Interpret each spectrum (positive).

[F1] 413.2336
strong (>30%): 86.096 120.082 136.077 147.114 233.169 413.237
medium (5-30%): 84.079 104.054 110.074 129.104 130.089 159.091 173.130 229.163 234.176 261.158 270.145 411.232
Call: Precursor loses C6H12O6 to 233.169. Small ions: 129.104 C6H13N2O+, 86.096 C5H12N+. tR 179 s.

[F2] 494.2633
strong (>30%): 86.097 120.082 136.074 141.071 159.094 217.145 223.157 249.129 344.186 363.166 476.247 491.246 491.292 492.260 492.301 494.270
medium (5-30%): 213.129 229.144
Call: Small ions: 86.097 C5H12N+. tR 179 s.

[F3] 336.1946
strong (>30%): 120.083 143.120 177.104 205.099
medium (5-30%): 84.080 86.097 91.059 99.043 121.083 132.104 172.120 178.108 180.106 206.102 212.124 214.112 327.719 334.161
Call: The ion is C17H26N3O4+. This scan alone may not settle the call. tR 179 s.

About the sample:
Organism or sample type: Mus musculus
Acquired on: maXis
Preparation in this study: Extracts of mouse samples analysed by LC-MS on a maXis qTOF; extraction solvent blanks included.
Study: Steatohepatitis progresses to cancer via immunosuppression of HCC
Tags: HCC, NAFLD, NASH
